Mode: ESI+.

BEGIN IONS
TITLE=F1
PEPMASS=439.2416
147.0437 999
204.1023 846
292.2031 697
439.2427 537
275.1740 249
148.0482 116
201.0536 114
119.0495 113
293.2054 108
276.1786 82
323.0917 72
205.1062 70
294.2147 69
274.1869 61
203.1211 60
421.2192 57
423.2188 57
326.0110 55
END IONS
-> Tentatively Dicoumaroyl Spermidine, O=C(C=Cc1ccc(O)cc1)NCCCCNCCCNC(=O)C=Cc1ccc(O)cc1 or a related isomer (C25H31N3O4, [M+H]+). What was isolated is the M+1 isotope of that ion. Confidence 0.63. tR 166 s.

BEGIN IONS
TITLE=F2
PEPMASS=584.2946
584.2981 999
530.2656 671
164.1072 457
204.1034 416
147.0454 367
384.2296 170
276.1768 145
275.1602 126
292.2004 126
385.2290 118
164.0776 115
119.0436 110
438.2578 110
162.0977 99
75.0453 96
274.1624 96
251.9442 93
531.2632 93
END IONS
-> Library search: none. No formula scored well. Neutral losses: 3 H2O to 530.2656. Fragments with one fitting formula: 75.0453 C3H7O2+. tR 175 s.

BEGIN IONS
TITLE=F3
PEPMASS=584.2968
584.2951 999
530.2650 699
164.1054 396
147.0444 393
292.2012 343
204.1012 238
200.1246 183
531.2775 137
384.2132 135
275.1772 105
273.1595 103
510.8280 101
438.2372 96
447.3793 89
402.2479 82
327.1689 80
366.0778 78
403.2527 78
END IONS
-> Best ion formula, uncertain: C31H42N3O8+. Confidence 0.53. tR 176 s.
Fragment ions: m/z 584.2951 C31H42N3O8+ (precursor); m/z 530.2650 C31H36N3O5+ (loss of 3 H2O); m/z 438.2372 C25H32N3O4+ (loss of C6H10O4); m/z 402.2479 C20H36NO7+ (loss of C11H6N2O); m/z 384.2132 C18H30N3O6+; m/z 327.1689 C19H23N2O3+; m/z 292.2012 C16H26N3O2+; m/z 275.1772 C16H23N2O2+; m/z 273.1595 C16H21N2O2+; m/z 204.1012 C12H14NO2+; m/z 147.0444 C9H7O2+

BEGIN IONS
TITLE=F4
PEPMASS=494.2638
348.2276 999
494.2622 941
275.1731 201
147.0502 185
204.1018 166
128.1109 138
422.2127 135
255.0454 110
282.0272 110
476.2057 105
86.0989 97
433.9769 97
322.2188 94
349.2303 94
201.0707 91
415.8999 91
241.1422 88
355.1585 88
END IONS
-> Best ion formula, uncertain: C28H36N3O5+. This scan alone may not settle the call. Confidence 0.82. tR 171 s.
Fragment ions: m/z 494.2622 C28H36N3O5+ (precursor); m/z 348.2276 C19H30N3O3+ (loss of C9H6O2); m/z 322.2188 C22H28NO+ (loss of C6H8N2O4); m/z 204.1018 C12H14NO2+; m/z 201.0707 C16H9+

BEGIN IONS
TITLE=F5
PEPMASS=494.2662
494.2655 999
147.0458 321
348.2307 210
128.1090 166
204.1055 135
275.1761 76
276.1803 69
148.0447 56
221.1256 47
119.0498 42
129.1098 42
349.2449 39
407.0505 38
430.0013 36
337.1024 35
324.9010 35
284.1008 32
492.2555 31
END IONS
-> Best ion formula, uncertain: C28H36N3O5+. This scan alone may not settle the call. tR 176 s.

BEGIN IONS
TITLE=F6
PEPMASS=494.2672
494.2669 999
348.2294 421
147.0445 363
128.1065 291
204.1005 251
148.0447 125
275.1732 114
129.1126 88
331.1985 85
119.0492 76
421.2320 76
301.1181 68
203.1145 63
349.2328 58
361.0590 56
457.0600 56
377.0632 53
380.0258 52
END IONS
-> Best ion formula, uncertain: C28H36N3O5+. Confidence 0.80. tR 174 s.
Fragment ions: m/z 494.2669 C28H36N3O5+ (precursor); m/z 348.2294 C19H30N3O3+ (loss of C9H6O2); m/z 301.1181 C16H17N2O4+ (loss of C12H19NO); m/z 204.1005 C12H14NO2+; m/z 147.0445 C9H7O2+; m/z 128.1065 C7H14NO+; m/z 119.0492 C8H7O+

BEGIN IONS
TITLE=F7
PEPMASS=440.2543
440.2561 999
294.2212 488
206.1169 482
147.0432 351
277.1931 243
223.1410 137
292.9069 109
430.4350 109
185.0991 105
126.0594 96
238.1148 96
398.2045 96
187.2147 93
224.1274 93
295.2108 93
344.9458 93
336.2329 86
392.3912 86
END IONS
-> Likely formula C25H33N3O4 ([M+H]+, ion C25H34N3O4+). tR 154 s.

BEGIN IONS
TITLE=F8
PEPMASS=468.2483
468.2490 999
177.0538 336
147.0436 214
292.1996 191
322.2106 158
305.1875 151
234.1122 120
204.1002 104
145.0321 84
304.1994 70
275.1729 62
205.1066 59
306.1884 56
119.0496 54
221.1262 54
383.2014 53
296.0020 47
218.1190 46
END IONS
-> Likely formula C26H33N3O5 ([M+H]+, ion C26H34N3O5+). Confidence 0.97. tR 173 s.
Fragment ions: m/z 468.2490 C26H34N3O5+ (precursor); m/z 322.2106 C17H28N3O3+ (loss of C9H6O2); m/z 305.1875 C17H25N2O3+ (loss of C9H9NO2); m/z 234.1122 C13H16NO3+; m/z 218.1190 C13H16NO2+; m/z 205.1066 C9H17O5+; m/z 177.0538 C10H9O3+; m/z 147.0436 C9H7O2+; m/z 119.0496 C8H7O+
Possible structures for C26H33N3O5 [M+H]+ (probability): 0.09 COc1cc(C=CC(=O)NCCCNCCCCNC(=O)C=Cc2ccc(O)cc2)ccc1O; 0.09 COc1cc(C=CC(=O)N(CCCN)CCCCNC(=O)C=Cc2ccc(O)cc2)ccc1O; 0.06 COc1cc(C=CC(=O)NCCCN(CCCCN)C(=O)C=Cc2ccc(O)cc2)ccc1O; 0.05 COc1cc(C=CC(=O)NCCCCN(CCCN)C(=O)C=Cc2ccc(O)cc2)ccc1O; 0.05 COc1cc(C=CC(=O)N(CCCCN)CCCNC(=O)C=Cc2ccc(O)cc2)ccc1O; 0.66 none of these

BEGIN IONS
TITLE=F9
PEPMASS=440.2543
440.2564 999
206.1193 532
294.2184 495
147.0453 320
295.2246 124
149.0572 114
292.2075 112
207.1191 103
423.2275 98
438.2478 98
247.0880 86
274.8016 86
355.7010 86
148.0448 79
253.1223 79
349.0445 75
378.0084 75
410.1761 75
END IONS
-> Likely formula C25H33N3O4 ([M+H]+, ion C25H34N3O4+). tR 155 s.

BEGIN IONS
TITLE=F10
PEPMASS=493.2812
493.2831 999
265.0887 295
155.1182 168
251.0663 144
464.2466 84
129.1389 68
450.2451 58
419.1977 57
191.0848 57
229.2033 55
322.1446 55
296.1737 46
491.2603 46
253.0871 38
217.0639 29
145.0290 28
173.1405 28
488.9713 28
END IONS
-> Tentatively O=C1C2c3cc(ccc3OC2c2ccc(O)cc2)C2CC(O)=NCCCN1CCCCNCCCN2 or a related isomer (C28H36N4O4, [M+H]+). This scan alone may not settle the call. Confidence 0.51. tR 148 s.
Fragment ions: m/z 493.2831 C28H37N4O4+ (precursor); m/z 419.1977 C25H27N2O4+ (loss of C3H10N2); m/z 322.1446 C20H20NO3+ (loss of C8H17N3O); m/z 253.0871 C16H13O3+; m/z 229.2033 C11H25N4O+; m/z 217.0639 C16H9O+; m/z 191.0848 C15H11+; m/z 173.1405 C7H17N4O+; m/z 155.1182 C8H15N2O+; m/z 145.0290 C9H5O2+; m/z 129.1389 C7H17N2+
Possible structures for C28H36N4O4 [M+H]+ (probability): 0.38 O=C1C2c3cc(ccc3OC2c2ccc(O)cc2)C2CC(O)=NCCCN1CCCCNCCCN2; 0.11 O=C1CC2NCCCNCCCCN(CCCN1)C(=O)C1c3c(cccc32)OC1c1ccc(O)cc1; 0.05 O=C1CC2NCCCNCCCCN(CCCN1)C(=O)C=Cc1ccc(O)c(c1)Oc1ccc2cc1; 0.46 none of these

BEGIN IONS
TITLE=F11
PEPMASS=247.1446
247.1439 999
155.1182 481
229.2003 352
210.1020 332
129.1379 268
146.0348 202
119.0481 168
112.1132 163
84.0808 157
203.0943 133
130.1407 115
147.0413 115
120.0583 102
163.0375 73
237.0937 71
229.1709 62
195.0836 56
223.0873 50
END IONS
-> Best ion formula, uncertain: C14H19N2O2+. This scan alone may not settle the call. tR 151 s.

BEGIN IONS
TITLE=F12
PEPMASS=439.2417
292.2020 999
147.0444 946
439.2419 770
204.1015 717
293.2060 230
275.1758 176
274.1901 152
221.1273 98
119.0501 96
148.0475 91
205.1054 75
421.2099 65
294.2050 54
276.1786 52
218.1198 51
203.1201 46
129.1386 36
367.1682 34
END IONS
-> [M+H]+ of C25H31N3O4; probably Dicoumaroyl Spermidine, O=C(C=Cc1ccc(O)cc1)NCCCCNCCCNC(=O)C=Cc1ccc(O)cc1 or a near isomer. What was isolated is the M+1 isotope of that ion. Confidence 0.74. tR 170 s.

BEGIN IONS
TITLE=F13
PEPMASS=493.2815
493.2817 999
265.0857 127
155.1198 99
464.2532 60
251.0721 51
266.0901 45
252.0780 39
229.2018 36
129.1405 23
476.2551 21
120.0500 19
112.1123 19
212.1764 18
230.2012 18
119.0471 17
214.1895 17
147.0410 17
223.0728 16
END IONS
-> Likely formula C28H36N4O4 ([M+H]+, ion C28H37N4O4+). Confidence 0.88. tR 149 s.
Fragment ions: m/z 493.2817 C28H37N4O4+ (precursor); m/z 476.2551 C28H34N3O4+ (loss of NH3); m/z 464.2532 C27H34N3O4+ (loss of CH3N); m/z 265.0857 C17H13O3+; m/z 252.0780 C14H10N3O2+; m/z 251.0721 C16H11O3+; m/z 229.2018 C11H25N4O+; m/z 223.0728 C10H11N2O4+; m/z 212.1764 C11H22N3O+; m/z 147.0410 C4H7N2O4+; m/z 112.1123 C7H14N+
Possible structures for C28H36N4O4 [M+H]+ (probability): 0.27 O=C1C2c3cc(ccc3OC2c2ccc(O)cc2)C2CC(O)=NCCCN1CCCCNCCCN2; 0.15 O=C1CC2NCCCNCCCCN(CCCN1)C(=O)C=Cc1ccc(O)c(c1)Oc1ccc2cc1; 0.14 O=C1CC2NCCCNCCCCN(CCCN1)C(=O)C1c3c(cccc32)OC1c1ccc(O)cc1; 0.44 none of these

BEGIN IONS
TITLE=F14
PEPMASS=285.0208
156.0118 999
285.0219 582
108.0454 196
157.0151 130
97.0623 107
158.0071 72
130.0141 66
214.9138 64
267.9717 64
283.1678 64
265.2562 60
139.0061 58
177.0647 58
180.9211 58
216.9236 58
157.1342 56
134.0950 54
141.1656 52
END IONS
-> [M+H]+ of C10H9ClN4O2S; best candidate, uncertain: Sulfaclozine, Nc1ccc(S(=O)(=O)Nc2cncc(Cl)n2)cc1. Class: Benzene and substituted derivatives. Confidence 0.56. tR 155 s.
Fragment ions: m/z 285.0219 C10H10ClN4O2S+ (precursor); m/z 177.0647 C9H9N2O2+ (loss of CHClN2S); m/z 156.0118 C6H6NO2S+ (loss of C4H4ClN3); m/z 108.0454 C6H6NO+ (loss of C4H4ClN3OS)
Possible structures for C10H9ClN4O2S [M+H]+ (probability): 0.56 Sulfaclozine, Nc1ccc(S(=O)(=O)Nc2cncc(Cl)n2)cc1; 0.38 Sulfachloropyridazine, Nc1ccc(S(=O)(=O)Nc2ccc(Cl)nn2)cc1; 0.06 none of these

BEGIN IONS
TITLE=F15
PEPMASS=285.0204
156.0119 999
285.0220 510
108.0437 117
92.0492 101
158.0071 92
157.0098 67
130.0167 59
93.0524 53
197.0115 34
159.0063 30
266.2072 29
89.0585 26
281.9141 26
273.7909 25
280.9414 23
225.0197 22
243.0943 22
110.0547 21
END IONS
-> [M+H]+ of C10H9ClN4O2S, probably Sulfachloropyridazine, Nc1ccc(S(=O)(=O)Nc2ccc(Cl)nn2)cc1. Class: Benzene and substituted derivatives. Confidence 0.73. tR 154 s.
Fragment ions: m/z 285.0220 C10H10ClN4O2S+ (precursor); m/z 156.0119 C6H6NO2S+ (piece *S(=O)(=O)c1ccc(N)cc1); m/z 130.0167 C4H5ClN3+ (piece *Nc1ccc(Cl)nn1); m/z 108.0437 C6H6NO+ (loss of C4H4ClN3OS); m/z 92.0492 C6H6N+ (piece *c1ccc(N)cc1)
Possible structures for C10H9ClN4O2S [M+H]+ (probability): 0.73 Sulfachloropyridazine, Nc1ccc(S(=O)(=O)Nc2ccc(Cl)nn2)cc1; 0.09 Sulfaclozine, Nc1ccc(S(=O)(=O)Nc2cncc(Cl)n2)cc1; 0.18 none of these

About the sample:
Sample origin: Homo sapiens
Instrument: impact
Extract: ethanol-water (9:1)
Material: feces
Method: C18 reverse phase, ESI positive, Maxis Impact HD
Clinical group: healthy
Time: day 12
Study: Malawi Legume Study
